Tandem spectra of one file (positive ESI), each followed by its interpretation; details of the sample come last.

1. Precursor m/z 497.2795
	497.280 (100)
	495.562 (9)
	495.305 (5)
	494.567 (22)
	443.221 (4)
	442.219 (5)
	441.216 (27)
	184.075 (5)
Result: Ion formula probably C28H43NaO4P+. Another ion of the same compound would help confirm this. Elutes at 8.3 min.

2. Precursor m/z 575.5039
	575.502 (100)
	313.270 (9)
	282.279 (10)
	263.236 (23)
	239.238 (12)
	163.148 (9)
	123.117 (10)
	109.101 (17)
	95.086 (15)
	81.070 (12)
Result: Ion formula probably C37H67O4+. Elutes at 10.6 min.
Peak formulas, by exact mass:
81.070 = C6H9+
95.086 = C7H11+
109.101 = C8H13+
123.117 = C9H15+
163.148 = C12H19+
263.236 = C18H31O+
575.502 = C37H67O4+ (precursor)

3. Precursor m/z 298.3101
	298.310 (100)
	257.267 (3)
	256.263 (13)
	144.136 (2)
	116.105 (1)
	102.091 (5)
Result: [M+H]+ of C19H39NO; a weak lead is N-ethylheptadecanamide, CCCCCCCCCCCCCCCCC(=O)NCC or something close to it. Likely class: Fatty Acyls. Elutes at 9.3 min.
Peak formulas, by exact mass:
102.091 = C5H12NO+
256.263 = C16H34NO+ (loss of C3H6)
298.310 = C19H40NO+ (precursor)

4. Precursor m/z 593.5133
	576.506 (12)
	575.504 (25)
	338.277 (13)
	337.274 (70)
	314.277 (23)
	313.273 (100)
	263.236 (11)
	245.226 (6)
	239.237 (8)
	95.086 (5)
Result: Ion formula probably C37H69O5+. Elutes at 10.6 min.
Peak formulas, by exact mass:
95.086 = C7H11+
239.237 = C16H31O+
245.226 = C18H29+
263.236 = C18H31O+
313.273 = C19H37O3+
337.274 = C21H37O3+
575.504 = C37H67O4+ (loss of H2O)

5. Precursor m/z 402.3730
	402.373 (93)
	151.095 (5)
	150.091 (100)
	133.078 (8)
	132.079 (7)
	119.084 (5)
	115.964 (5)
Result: Ranked ion formulas (unconfirmed): C27H48NO+ (score 0.75, explains 47%). The first would be C27H47NO as [M+H]+. Under C27H48NO+: main product ions: 150.091 C9H12NO+, 119.084 C9H11+. Elutes at 10.5 min.

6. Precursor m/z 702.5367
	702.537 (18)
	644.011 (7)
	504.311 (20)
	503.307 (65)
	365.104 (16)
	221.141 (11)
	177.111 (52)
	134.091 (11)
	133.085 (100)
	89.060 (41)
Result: Ion formula probably C35H76NO12+. Elutes at 8.1 min.
Peak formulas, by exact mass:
89.060 = C4H9O2+
133.085 = C6H13O3+
177.111 = C8H17O4+
221.141 = C13H19NO2+•
503.307 = C22H47O12+
702.537 = C35H76NO12+ (precursor)
Candidates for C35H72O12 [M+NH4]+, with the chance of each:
CCCCCCCCCCCCCOCCOCCOCCOCCOCCOCCOCCOCCOCCOCCOCCO (0.26)
CCCCCCCCCCCC(C)OCCOCCOCCOCCOCCOCCOCCOCCOCCOCCOCCO (in silico) (0.04)
none of these (0.70)

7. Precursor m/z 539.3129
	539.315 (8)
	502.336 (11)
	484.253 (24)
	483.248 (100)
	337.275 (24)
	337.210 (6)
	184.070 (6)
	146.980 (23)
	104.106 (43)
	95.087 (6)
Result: Losses from the precursor: C4H8 to 483.248. Fragments with one fitting formula: 104.106 C5H14NO+. Possible markers: 104.106 (choline). Elutes at 6.8 min.

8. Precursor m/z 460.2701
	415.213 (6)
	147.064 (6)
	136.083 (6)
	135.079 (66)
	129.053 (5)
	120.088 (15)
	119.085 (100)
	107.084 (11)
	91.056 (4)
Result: Ion formula probably C26H38NO6+. A better scan would help confirm this. Elutes at 6.3 min.
Peak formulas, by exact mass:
119.085 = C9H11+
135.079 = C9H11O+
147.064 = C6H11O4+
415.213 = C24H31O6+ (loss of C2H7N)

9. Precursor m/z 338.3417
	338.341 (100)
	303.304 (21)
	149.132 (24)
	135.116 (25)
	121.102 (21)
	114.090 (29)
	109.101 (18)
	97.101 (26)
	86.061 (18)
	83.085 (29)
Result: C22H44NO+; most likely C22H43NO as [M+H]+. No structure assigned. Elutes at 9.7 min.
Peak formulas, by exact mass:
83.085 = C6H11+
97.101 = C7H13+
109.101 = C8H13+
114.090 = C6H12NO+
135.116 = C10H15+
149.132 = C11H17+
303.304 = C22H39+ (loss of H2O + NH3)
338.341 = C22H44NO+ (precursor)

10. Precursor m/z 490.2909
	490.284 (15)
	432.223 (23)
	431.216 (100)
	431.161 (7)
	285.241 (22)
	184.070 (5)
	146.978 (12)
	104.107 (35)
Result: Tentatively the lipid LPC 14:0 (C22H46NO7P, [M+Na]+). Elutes at 6.4 min.
Peak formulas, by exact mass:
104.107 = C5H14NO+
285.241 = C17H33O3+
431.216 = C19H37NaO7P+ (loss of C3H9N)
490.284 = C22H46NNaO7P+ (precursor)

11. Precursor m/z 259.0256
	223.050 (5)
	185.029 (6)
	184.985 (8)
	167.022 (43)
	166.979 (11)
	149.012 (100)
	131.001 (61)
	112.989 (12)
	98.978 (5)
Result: Reads as metal adduct ion. Elutes at 7.4 min.

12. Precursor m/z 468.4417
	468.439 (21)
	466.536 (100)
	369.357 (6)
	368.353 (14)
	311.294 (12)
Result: Composition C29H58NO3+; not identified further. A better scan would help confirm this. Some main peaks are unassigned, so the spectrum may be mixed. Elutes at 8.6 min.

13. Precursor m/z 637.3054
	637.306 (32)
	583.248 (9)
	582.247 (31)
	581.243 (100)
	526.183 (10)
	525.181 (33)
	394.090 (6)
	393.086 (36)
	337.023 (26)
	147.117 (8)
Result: Ion formula probably C33H51O8P2+. Elutes at 8.8 min.
Peak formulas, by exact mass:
147.117 = C11H15+
337.023 = C11H15O8P2+
393.086 = C15H23O8P2+
525.181 = C25H35O8P2+
581.243 = C29H43O8P2+ (loss of C4H8)
637.306 = C33H51O8P2+ (precursor)
Candidates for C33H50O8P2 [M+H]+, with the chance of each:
CC(C)(C)c1ccc(OP2(=O)OCC3(CO2)COP(=O)(Oc2ccc(C(C)(C)C)cc2C(C)(C)C)OC3)c(C(C)(C)C)c1 (0.47)
none of these (0.53)

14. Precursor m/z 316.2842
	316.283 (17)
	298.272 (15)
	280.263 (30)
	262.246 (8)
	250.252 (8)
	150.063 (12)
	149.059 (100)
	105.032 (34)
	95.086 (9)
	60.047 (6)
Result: C18H38NO3+; most likely C18H37NO3 as [M+H]+. No structure assigned. Elutes at 6.2 min.

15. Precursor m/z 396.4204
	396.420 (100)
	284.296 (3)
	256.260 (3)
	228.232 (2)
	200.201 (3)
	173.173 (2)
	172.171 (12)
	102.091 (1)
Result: Ion formula probably C26H54NO+. A better scan would help confirm this. Elutes at 10.8 min.

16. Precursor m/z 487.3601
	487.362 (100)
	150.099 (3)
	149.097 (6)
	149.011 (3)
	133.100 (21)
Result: C25H52NaO7+; most likely C25H52O7 as [M+Na]+. No structure assigned. Another ion of the same compound would help confirm this. Elutes at 8.2 min.
Peak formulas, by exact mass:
133.100 = C10H13+
487.362 = C25H52NaO7+ (precursor)

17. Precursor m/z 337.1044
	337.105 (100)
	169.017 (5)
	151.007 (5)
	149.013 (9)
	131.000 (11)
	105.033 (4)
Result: Composition C18H18NaO5+; not identified further. Another ion of the same compound would help confirm this. Elutes at 6.5 min.

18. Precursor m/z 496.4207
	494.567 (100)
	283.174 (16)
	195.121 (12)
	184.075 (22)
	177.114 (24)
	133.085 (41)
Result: Ion formula probably C26H58NO7+. Elutes at 8.5 min.

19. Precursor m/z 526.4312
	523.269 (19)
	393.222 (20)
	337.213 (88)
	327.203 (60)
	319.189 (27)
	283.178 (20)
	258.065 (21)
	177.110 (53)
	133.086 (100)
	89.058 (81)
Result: Ion formula probably C27H60NO8+. A better scan would help confirm this. Elutes at 8.2 min.

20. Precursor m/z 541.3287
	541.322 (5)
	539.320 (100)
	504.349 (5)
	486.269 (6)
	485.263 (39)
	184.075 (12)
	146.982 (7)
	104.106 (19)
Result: Losses from the precursor: C4H8 to 485.263. Fragments with one fitting formula: 104.106 C5H14NO+. Possible markers: 104.106 (choline). Elutes at 7.2 min.

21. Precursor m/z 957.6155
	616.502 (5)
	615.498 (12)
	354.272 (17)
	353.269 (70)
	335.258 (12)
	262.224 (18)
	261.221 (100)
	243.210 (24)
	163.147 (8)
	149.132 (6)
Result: Fragments with one fitting formula: 163.147 C12H19+, 149.132 C11H17+. Elutes at 9.6 min.

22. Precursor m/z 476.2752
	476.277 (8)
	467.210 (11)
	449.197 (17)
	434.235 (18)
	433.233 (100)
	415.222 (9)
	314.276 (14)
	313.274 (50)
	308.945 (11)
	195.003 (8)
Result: Tentatively the lipid LPE 16:0 (C21H44NO7P, [M+Na]+). Elutes at 7.0 min.
Peak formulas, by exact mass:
195.003 = C3H9NaO6P+
313.274 = C19H37O3+
415.222 = C19H37NaO6P+ (loss of C2H7NO)
433.233 = C19H39NaO7P+ (loss of C2H5N)
476.277 = C21H44NNaO7P+ (precursor)

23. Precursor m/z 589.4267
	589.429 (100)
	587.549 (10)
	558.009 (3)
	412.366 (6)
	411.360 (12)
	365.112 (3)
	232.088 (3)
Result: Ion formula probably C30H62NaO9+. Another ion of the same compound would help confirm this. Elutes at 8.5 min.

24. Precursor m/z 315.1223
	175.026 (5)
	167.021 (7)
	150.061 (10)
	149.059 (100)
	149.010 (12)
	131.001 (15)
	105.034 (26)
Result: Tentatively Diethylene glycol dibenzoate, O=C(OCCOCCOC(=O)c1ccccc1)c1ccccc1 (C18H18O5, [M+H]+). Elutes at 6.2 min.
Peak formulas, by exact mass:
105.034 = C7H5O+
149.059 = C9H9O2+
Candidates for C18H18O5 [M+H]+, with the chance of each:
Diethylene glycol dibenzoate, O=C(OCCOCCOC(=O)c1ccccc1)c1ccccc1 (0.68)
none of these (0.32)

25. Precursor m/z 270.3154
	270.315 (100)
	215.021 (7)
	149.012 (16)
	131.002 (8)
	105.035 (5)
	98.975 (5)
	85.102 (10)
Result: Composition C18H40N+; not identified further. Elutes at 7.9 min.

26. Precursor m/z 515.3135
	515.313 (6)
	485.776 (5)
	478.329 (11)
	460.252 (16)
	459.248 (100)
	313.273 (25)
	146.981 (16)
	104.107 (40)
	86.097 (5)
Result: Losses from the precursor: C4H8 to 459.248. Fragments with one fitting formula: 104.107 C5H14NO+, 86.097 C5H12N+. Possible markers: 104.107 (choline). Elutes at 7.0 min.

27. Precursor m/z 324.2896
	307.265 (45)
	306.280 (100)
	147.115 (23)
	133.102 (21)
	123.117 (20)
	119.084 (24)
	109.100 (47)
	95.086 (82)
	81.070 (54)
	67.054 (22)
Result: C20H38NO2+; most likely C20H37NO2 as [M+H]+. No structure assigned. Elutes at 7.7 min.
Peak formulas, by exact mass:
67.054 = C5H7+
81.070 = C6H9+
95.086 = C7H11+
109.100 = C8H13+
123.117 = C9H15+
306.280 = C20H36NO+ (loss of H2O)

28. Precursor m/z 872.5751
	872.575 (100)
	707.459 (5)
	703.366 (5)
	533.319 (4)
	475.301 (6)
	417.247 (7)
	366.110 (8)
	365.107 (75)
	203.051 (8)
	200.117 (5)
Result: Ion formula probably C50H83NO9P+. A better scan would help confirm this. Elutes at 11.0 min.
Peak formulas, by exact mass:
533.319 = C27H50O8P+
707.459 = C40H68O8P+
872.575 = C50H83NO9P+ (precursor)

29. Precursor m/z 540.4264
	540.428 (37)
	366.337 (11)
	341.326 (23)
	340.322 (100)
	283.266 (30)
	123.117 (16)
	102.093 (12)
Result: C31H58NO6+; most likely C31H57NO6 as [M+H]+. No structure assigned. Elutes at 7.9 min.
Peak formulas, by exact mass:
123.117 = C9H15+
340.322 = C21H42NO2+
366.337 = C23H44NO2+
540.428 = C31H58NO6+ (precursor)
Candidates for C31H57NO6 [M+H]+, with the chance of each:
CCCCCCCCCCCCCCCC(=O)OCCN1C(C)(C)CC(OC(=O)CCC(=O)O)CC1(C)C (in silico) (0.23)
none of these (0.77)

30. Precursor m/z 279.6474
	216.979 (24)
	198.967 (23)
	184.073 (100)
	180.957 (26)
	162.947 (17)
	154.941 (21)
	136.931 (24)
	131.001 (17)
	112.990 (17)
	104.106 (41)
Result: No confident match or formula. Elutes at 6.8 min.

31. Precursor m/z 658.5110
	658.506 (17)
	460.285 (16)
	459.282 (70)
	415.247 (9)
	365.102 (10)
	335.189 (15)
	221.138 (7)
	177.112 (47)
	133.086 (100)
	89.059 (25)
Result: Ion formula probably C33H72NO11+. A better scan would help confirm this. Elutes at 8.1 min.
Peak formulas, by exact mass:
89.059 = C4H9O2+
133.086 = C6H13O3+
177.112 = C8H17O4+
221.138 = C10H21O5+
658.506 = C33H72NO11+ (precursor)
Candidates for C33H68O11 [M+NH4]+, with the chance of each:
C13-Alcohol-10-ethoxylate, CCCCCCCCCCCCCOCCOCCOCCOCCOCCOCCOCCOCCOCCOCCO (0.13)
CCCCCCCCCCCC(C)OCCOCCOCCOCCOCCOCCOCCOCCOCCOCCO (0.05)
none of these (0.82)

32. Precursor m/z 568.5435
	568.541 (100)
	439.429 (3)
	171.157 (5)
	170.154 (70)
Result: Fragments with one fitting formula: 170.154 C10H20NO+. Ranked ion formulas (unconfirmed): C39H70NO+ (score 0.40, explains 42%). Elutes at 8.9 min.

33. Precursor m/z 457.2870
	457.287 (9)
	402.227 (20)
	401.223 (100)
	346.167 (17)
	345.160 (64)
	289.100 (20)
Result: Ion formula probably C28H42O3P+. Elutes at 9.3 min.
Peak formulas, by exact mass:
345.160 = C20H26O3P+
346.167 = C20H27O3P+•
401.223 = C24H34O3P+ (loss of C4H8)
457.287 = C28H42O3P+ (precursor)
Candidates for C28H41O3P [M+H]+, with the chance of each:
CC(C)(C)c1cc(C(C)(C)C)c2op(O)oc3c(C(C)(C)C)cc(C(C)(C)C)cc3c2c1 (0.27)
none of these (0.73)

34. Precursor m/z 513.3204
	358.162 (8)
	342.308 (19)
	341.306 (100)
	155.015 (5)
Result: Probably LPG 18:0, C24H49O9P, as [M+H]+. Elutes at 7.9 min.
Peak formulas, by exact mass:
341.306 = C21H41O3+

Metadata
Source given for the study: food metagenome
MS platform: maXis
Preparation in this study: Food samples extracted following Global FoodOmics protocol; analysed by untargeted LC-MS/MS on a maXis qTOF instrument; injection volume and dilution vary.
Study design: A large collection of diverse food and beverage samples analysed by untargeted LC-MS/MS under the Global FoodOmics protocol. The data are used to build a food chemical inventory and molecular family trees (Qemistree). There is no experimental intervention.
Method: dilution 1x
Material: Good Belly Probiotic Juice
Study: GFOP - subsets - Qemistree
